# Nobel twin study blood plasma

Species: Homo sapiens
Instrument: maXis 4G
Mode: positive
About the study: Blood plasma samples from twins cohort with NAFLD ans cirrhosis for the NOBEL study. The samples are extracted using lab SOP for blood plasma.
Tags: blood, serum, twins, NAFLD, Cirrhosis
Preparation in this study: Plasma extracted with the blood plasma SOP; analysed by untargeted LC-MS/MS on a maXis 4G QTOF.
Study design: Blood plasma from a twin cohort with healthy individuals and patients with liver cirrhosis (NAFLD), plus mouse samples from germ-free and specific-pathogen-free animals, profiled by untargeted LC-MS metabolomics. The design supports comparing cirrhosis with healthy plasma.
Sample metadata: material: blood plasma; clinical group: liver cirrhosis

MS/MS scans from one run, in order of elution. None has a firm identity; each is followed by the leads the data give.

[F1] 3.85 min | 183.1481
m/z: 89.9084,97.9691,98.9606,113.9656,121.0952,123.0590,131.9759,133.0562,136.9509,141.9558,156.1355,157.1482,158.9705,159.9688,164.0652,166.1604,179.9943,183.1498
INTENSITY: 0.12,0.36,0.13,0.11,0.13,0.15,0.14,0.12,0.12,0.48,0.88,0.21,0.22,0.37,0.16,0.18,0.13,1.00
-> Ion formula C10H19N2O+; adduct and structure open. A better scan would help confirm this. Some main peaks are unassigned, so the spectrum may be mixed.

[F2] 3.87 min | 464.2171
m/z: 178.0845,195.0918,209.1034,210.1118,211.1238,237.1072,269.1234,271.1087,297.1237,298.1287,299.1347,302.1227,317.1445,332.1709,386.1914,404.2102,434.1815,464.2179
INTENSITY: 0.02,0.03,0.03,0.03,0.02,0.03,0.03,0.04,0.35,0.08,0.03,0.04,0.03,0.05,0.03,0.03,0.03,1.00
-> Tentative composition C26H30N3O5+. A better scan would help confirm this.
Fragment ions: 464.2179 C26H30N3O5+ (precursor); 332.1709 C18H24N2O4+•; 297.1237 C20H15N3+•; 271.1087 C18H13N3+•; 210.1118 C11H16NO3+; 195.0918 C13H11N2+; 178.0845 C10H12NO2+

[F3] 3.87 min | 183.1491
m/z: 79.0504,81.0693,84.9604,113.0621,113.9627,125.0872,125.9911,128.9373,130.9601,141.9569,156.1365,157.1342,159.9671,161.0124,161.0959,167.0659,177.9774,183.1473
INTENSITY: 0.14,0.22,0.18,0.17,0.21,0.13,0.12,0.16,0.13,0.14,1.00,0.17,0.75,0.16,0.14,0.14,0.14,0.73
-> Ion formula C10H19N2O+; adduct and structure open. A better scan would help confirm this. Some main peaks are unassigned, so the spectrum may be mixed.

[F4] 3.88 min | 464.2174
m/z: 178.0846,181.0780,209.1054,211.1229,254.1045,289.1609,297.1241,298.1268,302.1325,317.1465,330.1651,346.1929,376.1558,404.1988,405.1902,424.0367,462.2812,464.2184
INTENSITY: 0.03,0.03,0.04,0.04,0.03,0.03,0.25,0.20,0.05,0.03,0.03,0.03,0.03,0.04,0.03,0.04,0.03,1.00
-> Tentative composition C26H30N3O5+.
Fragment ions: 464.2184 C26H30N3O5+ (precursor); 405.1902 C25H27NO4+•; 376.1558 C26H20N2O+•; 346.1929 C24H26O2+•; 317.1465 C17H21N2O4+ loss of C9H9NO; 297.1241 C20H15N3+•; 254.1045 C15H14N2O2+•; 211.1229 C14H15N2+; 209.1054 C14H13N2+; 178.0846 C10H12NO2+

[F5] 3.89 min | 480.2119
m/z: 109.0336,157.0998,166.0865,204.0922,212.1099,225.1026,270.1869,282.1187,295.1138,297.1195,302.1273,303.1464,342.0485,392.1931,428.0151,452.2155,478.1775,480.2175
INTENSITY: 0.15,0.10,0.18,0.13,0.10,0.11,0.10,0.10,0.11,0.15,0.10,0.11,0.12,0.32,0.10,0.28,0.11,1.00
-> Precursor loses CO to 452.2155. Fragments with one fitting formula: 157.0998 C12H13+.

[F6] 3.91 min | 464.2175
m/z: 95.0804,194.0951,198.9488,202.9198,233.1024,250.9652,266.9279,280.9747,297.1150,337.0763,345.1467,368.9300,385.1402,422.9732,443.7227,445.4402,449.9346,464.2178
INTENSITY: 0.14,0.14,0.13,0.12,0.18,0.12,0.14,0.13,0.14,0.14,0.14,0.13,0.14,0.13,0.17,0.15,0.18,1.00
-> Tentative composition C26H30N3O5+. A better scan would help confirm this.

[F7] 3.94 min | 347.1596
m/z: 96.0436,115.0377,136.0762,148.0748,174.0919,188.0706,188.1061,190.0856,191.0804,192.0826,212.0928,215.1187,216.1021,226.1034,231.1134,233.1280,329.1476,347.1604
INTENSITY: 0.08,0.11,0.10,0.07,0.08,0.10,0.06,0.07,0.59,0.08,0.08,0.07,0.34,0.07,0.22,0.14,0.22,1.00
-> Tentative composition C18H23N2O5+.
Fragment ions: 347.1604 C18H23N2O5+ (precursor); 329.1476 C18H21N2O4+ loss of H2O; 233.1280 C13H17N2O2+ loss of C5H6O3; 212.0928 C13H12N2O+•; 191.0804 C10H11N2O2+ loss of C8H12O3; 190.0856 C11H12NO2+ loss of C7H11NO3; 188.1061 C12H14NO+ loss of C6H9NO4; 188.0706 C11H10NO2+ loss of C7H13NO3; 148.0748 C9H10NO+ loss of C9H13NO4; 115.0377 C5H7O3+; 96.0436 C5H6NO+

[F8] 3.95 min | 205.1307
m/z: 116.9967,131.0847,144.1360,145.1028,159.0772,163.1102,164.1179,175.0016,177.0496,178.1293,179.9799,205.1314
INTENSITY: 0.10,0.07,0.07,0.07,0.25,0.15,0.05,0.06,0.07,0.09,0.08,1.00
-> Ion formula C10H18N2NaO+; adduct and structure open. A better scan would help confirm this.

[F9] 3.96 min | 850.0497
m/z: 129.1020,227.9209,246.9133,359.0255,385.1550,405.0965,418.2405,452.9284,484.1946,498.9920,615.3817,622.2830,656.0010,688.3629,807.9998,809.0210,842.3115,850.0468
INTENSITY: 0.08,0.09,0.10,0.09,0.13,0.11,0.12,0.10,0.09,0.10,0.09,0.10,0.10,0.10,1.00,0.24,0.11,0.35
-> Precursor loses C3H6 to 807.9998. Fragments with one fitting formula: 129.1020 C6H13N2O+.

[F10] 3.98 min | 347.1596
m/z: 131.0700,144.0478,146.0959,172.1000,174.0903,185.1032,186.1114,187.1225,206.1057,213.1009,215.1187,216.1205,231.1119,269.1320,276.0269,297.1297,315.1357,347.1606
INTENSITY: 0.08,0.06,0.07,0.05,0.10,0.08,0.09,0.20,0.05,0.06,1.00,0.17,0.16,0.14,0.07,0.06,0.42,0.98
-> Tentative composition C18H23N2O5+. A better scan would help confirm this.

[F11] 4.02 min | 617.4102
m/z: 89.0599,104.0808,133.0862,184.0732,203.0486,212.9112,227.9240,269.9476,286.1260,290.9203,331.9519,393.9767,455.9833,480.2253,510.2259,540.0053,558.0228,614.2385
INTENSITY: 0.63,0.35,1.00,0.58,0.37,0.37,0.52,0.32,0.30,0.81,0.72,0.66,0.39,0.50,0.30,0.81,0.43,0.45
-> Fragments with one fitting formula: 104.0808 C3H10N3O+, 89.0599 C4H9O2+. Possible markers: 89.0599 (polyethylene glycol unit).

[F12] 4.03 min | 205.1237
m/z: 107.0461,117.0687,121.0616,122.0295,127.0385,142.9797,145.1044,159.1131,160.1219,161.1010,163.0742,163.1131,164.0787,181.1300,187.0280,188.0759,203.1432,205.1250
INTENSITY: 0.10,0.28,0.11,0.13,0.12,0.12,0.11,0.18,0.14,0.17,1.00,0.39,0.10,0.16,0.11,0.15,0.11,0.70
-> Precursor loses C2H2O to 163.1131.

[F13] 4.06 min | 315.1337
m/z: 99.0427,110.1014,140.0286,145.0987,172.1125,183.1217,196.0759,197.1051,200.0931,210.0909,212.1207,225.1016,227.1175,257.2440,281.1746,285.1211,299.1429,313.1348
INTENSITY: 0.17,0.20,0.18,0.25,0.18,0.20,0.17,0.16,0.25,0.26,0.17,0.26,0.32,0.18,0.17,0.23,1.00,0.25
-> Tentative composition C17H19N2O4+. A better scan would help confirm this.

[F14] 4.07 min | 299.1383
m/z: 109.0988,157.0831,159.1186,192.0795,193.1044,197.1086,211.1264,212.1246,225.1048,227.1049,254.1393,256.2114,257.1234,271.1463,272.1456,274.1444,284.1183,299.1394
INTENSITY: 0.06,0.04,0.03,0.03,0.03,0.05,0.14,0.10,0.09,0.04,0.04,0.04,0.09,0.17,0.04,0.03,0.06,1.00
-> Tentative composition C17H19N2O3+.

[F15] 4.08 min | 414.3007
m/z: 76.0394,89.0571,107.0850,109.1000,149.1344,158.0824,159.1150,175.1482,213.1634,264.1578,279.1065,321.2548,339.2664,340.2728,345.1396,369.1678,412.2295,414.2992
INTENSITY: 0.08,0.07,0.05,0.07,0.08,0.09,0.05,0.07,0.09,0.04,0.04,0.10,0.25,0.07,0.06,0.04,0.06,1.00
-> Tentative composition C26H40NO3+.

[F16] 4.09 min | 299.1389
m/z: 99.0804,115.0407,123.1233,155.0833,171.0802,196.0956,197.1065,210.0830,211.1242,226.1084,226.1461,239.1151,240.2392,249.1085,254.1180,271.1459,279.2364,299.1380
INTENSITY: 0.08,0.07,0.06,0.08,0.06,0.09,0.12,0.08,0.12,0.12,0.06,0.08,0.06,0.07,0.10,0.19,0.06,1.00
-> Tentative composition C17H19N2O3+.

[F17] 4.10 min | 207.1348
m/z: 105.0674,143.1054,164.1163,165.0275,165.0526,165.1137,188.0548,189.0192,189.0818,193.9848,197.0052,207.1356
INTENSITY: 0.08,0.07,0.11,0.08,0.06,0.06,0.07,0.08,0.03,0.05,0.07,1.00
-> Tentative composition C11H20NaO2+.

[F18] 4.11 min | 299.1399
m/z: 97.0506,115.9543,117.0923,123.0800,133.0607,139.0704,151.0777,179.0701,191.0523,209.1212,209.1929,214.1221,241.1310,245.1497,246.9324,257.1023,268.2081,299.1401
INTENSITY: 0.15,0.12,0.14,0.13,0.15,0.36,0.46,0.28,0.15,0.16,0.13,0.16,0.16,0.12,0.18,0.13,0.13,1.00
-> Fragments with one fitting formula: 123.0800 C8H11O+.

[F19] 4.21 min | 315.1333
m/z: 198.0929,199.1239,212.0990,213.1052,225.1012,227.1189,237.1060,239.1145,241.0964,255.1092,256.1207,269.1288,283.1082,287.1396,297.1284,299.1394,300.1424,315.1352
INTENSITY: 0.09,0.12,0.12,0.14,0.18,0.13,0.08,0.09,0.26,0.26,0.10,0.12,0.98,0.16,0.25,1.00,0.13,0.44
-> C17H19N2O4+; most likely C17H18N2O4 as [M+H]+. No structure assigned.

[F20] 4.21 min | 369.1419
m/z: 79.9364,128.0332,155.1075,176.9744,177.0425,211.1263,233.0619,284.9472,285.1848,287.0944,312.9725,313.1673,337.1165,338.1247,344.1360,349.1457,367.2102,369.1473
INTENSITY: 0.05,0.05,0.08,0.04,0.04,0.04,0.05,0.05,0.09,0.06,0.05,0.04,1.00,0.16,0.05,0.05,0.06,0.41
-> Tentative composition C18H22N2NaO5+. This ion alone may not settle the call.

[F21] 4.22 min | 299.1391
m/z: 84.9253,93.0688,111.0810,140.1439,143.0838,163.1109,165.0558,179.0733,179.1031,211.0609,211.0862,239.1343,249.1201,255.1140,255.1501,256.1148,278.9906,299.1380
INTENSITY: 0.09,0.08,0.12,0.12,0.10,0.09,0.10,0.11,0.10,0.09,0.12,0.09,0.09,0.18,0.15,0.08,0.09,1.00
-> Ion formula C17H19N2O3+; adduct and structure open. A better scan would help confirm this.

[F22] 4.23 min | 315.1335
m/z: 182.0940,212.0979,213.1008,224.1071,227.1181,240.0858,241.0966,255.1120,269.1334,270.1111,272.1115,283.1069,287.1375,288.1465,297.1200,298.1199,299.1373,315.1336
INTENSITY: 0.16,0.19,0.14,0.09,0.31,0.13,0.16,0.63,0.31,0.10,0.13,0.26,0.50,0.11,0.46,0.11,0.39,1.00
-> C17H19N2O4+; most likely C17H18N2O4 as [M+H]+. No structure assigned.

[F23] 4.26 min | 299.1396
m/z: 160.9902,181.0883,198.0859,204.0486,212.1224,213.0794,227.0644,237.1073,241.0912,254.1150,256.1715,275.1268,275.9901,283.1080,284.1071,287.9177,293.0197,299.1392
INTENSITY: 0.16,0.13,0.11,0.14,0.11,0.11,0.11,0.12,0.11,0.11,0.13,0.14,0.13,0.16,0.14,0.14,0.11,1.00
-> Tentative composition C17H19N2O3+. A better scan would help confirm this. Some main peaks are unassigned, so the spectrum may be mixed.

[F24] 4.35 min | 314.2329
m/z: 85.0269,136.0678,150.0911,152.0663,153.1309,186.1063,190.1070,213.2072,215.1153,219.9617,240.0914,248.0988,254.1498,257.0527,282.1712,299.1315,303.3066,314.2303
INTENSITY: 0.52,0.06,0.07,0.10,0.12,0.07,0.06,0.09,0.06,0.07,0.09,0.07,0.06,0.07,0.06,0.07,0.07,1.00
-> Ion formula C17H32NO4+; adduct and structure open. A better scan would help confirm this.

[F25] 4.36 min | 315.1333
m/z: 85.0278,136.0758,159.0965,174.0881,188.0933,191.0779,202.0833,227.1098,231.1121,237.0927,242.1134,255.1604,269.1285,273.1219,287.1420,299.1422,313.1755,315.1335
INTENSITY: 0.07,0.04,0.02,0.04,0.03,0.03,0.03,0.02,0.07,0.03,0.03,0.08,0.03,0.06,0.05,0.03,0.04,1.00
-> Tentative composition C17H19N2O4+.
